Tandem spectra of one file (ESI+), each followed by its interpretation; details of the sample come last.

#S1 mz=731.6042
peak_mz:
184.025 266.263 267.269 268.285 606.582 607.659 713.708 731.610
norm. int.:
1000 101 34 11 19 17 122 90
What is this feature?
The ion is C41H84N2O6P+. tR 54.7 min.

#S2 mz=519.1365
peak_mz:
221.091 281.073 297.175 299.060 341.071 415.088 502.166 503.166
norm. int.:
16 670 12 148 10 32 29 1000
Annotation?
Reads as siloxane background ion. A better scan would help confirm this. tR 55.7 min.

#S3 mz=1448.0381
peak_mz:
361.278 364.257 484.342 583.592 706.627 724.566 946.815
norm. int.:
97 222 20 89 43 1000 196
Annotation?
Tentative composition C82H149N2O14P2+. This ion alone may not settle the call. Much of the strong signal is not assigned to this ion. tR 55.4 min.

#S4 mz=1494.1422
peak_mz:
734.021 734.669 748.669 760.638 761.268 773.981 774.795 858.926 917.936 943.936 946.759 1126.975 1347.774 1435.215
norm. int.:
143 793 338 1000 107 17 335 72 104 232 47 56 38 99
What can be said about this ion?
Tentative composition C80H164N2NaO16P2+. This ion alone may not settle the call. Much of the strong signal is not assigned to this ion. tR 55.1 min.

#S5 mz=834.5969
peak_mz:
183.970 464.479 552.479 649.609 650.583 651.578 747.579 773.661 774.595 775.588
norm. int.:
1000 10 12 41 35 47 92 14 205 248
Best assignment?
Tentative composition C48H85NO8P+. A better scan would help confirm this. Much of the strong signal is not assigned to this ion. tR 54.8 min.

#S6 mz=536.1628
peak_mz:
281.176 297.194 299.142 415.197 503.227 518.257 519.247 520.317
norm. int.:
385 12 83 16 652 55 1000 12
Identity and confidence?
Reads as siloxane background ion. A better scan would help confirm this. tR 55.5 min.

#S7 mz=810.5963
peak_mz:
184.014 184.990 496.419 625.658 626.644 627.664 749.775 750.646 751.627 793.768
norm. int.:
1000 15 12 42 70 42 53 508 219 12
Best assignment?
Tentative composition C46H85NO8P+. tR 55.6 min.

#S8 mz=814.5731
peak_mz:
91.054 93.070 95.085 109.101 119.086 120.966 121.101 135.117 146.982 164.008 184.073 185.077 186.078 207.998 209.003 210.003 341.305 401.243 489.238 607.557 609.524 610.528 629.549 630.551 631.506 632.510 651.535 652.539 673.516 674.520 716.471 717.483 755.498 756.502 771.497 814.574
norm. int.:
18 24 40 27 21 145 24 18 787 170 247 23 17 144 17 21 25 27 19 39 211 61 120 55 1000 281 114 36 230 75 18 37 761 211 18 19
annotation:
- - [C7H11+] - - - - - [C2H5NaO4P+] [C2H8NNaO4P+] - - - [C3H8NNaO6P+] - - - - - - - - - - - - - - - - - - [C43H73NaO7P+ (loss of C3H9N)] - - [precursor]
Best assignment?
Likely the lipid PC O-38:6 (C46H82NO7P, [M+Na]+). tR 54.6 min.

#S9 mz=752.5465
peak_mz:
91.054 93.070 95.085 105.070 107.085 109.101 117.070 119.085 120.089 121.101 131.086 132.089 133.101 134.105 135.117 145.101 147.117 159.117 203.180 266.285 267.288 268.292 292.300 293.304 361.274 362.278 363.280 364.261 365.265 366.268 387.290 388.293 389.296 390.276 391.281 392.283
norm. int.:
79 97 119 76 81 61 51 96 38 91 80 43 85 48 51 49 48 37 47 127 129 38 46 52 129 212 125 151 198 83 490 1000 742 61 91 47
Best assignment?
Small ions: 135.117 C10H15+, 133.101 C10H13+, 131.086 C10H11+, 121.101 C9H13+, 119.085 C9H11+, 117.070 C9H9+, 109.101 C8H13+, 107.085 C8H11+, 105.070 C8H9+, 95.085 C7H11+, 93.070 C7H9+, 91.054 C7H7+. tR 55.7 min.

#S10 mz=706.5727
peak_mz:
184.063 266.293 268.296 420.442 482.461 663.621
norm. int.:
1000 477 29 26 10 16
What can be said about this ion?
Tentative composition C39H81NO7P+. A better scan would help confirm this. Much of the strong signal is not assigned to this ion. tR 55.4 min.

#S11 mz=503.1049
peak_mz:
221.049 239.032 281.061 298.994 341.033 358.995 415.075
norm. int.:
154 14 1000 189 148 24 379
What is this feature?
Reads as siloxane background ion. A better scan would help confirm this. tR 55.6 min.

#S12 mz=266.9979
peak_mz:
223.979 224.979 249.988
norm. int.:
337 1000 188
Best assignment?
Reads as inorganic or metal-containing ion. A better scan would help confirm this. tR 55.7 min.

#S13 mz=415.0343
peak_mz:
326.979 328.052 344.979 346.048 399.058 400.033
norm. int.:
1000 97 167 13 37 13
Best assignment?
Reads as inorganic or metal-containing ion. tR 55.6 min.

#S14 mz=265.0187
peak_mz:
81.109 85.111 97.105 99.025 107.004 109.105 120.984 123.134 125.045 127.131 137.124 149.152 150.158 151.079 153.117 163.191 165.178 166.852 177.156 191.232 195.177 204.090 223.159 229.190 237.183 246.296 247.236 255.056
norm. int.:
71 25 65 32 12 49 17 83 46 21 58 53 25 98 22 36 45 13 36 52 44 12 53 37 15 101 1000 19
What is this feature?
Reads as inorganic or metal-containing ion. A better scan would help confirm this. tR 55.7 min.

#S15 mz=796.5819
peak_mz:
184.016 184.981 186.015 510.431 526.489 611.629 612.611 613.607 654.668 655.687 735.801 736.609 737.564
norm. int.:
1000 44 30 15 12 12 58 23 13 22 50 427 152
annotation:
[C7H7NO3P+] - - - - - - - - - - - -
What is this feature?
Tentative composition C45H83NO8P+. tR 54.7 min.

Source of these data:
Source: Homo sapiens
Acquired on: LTQ Orbitrap Velos
Treatment: mock infection
Material: Calu-3 2B4 cells
Time: 7 hours
Method: lipidomics, positive mode
Dataset: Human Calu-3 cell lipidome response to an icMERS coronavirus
